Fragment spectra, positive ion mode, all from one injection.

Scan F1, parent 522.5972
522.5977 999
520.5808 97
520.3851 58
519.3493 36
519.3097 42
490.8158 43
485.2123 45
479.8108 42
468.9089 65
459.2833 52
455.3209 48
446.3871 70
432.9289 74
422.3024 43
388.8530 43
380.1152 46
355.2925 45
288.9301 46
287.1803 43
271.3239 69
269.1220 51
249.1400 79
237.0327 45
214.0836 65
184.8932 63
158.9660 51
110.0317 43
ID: Ion formula probably C36H76N+. Retention time: 9.3 min.

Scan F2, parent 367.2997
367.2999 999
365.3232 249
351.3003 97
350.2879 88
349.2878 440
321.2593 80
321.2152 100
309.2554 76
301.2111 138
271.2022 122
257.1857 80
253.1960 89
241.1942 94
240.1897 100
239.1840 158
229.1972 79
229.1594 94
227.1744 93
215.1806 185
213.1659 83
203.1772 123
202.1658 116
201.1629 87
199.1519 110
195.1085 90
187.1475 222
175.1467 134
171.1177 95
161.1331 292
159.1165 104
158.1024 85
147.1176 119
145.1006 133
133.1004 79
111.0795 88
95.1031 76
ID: Ion formula probably C26H39O+. Retention time: 9.1 min.
Peak assignments: 111.0795 = C7H11O+ | 133.1004 = C10H13+ | 145.1006 = C11H13+ | 147.1176 = C11H15+ | 159.1165 = C12H15+ | 161.1331 = C12H17+ | 171.1177 = C13H15+ | 175.1467 = C13H19+ | 187.1475 = C14H19+ | 201.1629 = C15H21+ | 203.1772 = C15H23+ | 213.1659 = C16H21+ | 215.1806 = C16H23+ | 229.1594 = C16H21O+ | 229.1972 = C17H25+ | 241.1942 = C18H25+ | 253.1960 = C19H25+ | 309.2554 = C23H33+ loss of C3H6O | 321.2593 = C24H33+ loss of C2H6O | 349.2878 = C26H37+ loss of H2O | 367.2999 = C26H39O+ precursor

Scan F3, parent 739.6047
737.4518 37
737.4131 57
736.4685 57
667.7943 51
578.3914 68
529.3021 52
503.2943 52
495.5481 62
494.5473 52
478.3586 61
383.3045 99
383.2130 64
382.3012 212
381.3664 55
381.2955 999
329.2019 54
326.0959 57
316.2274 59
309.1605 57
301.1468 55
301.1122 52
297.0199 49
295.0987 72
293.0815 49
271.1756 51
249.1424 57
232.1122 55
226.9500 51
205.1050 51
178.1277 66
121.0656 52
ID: Ion formula probably C42H84NaO8+. This scan alone may not settle the call. Retention time: 9.2 min.
Peak assignments: 121.0656 = C8H9O+ | 205.1050 = C9H17O5+ | 495.5481 = C34H71O+

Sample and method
Organism: Cyanobacteria
Instrument: maXis
Preparation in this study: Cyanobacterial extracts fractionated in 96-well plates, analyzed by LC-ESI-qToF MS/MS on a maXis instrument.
Method: LC-ESI-qToF MS/MS, maXis
Study: Cyanobacteria
